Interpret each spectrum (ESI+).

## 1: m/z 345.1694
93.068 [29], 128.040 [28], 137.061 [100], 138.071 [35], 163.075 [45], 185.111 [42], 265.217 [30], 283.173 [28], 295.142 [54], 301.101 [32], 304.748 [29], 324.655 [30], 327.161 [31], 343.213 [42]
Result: Best ion formula, uncertain: C18H26NaO5+. Much of the strong signal is not assigned to this ion. RT 3.1 min.

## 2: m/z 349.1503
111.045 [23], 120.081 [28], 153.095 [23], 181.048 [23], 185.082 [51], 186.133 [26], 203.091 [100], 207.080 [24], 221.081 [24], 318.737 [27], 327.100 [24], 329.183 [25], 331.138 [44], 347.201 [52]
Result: Precursor loses H2O to 331.138. Low-mass fragments fit 120.081 C8H10N+, 111.045 C6H7O2+. Often a marker: 120.081 (phenylalanine immonium); isomers are possible. No confident formula. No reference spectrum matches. RT 3.0 min.

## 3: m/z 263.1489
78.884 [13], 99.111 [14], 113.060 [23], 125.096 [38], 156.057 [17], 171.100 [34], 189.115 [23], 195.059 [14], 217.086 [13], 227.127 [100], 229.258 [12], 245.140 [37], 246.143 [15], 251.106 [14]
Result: Low-mass fragments fit 113.060 C6H9O2+. No confident formula. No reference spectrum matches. RT 3.1 min.

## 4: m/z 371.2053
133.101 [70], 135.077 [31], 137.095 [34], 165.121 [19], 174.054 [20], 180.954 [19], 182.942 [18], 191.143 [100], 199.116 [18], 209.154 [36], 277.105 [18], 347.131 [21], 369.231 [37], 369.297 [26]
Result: Low-mass fragments fit 133.101 C10H13+. No confident formula. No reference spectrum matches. RT 3.1 min.

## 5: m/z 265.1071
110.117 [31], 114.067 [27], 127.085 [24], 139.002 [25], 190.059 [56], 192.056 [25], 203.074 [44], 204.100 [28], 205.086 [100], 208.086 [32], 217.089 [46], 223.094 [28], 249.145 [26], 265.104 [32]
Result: Best ion formula, uncertain: C12H18NaO5+. RT 3.2 min.

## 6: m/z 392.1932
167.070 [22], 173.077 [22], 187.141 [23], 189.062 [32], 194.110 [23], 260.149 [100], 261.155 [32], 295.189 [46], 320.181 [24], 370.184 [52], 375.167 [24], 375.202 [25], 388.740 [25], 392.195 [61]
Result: Precursor loses C5H8O4 to 260.149. No confident formula. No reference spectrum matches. RT 3.0 min.

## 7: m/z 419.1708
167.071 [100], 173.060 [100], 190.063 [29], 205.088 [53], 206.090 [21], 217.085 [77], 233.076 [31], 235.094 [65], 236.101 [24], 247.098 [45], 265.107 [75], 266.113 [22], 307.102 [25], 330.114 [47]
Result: [M+H]+ of C22H26O8; a weak lead is syringaresinol, COc1cc(C2OCC3C(c4cc(OC)c(O)c(OC)c4)OCC23)cc(OC)c1O or something close to it. RT 3.2 min.

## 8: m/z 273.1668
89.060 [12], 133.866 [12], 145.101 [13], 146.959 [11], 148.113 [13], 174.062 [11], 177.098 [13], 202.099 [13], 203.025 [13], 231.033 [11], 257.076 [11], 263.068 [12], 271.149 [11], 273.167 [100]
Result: Low-mass fragments fit 145.101 C11H13+, 89.060 C4H9O2+. Often a marker: 89.060 (polyethylene glycol unit); isomers are possible. No confident formula. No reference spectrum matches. RT 3.0 min.

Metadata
Species: Homo sapiens
Mass spectrometer: maXis
Run details: extract: ethanol-water (1:1); material: hand skin swab; clinical group: healthy; method: C18 reverse phase, ESI positive, maXis
Study: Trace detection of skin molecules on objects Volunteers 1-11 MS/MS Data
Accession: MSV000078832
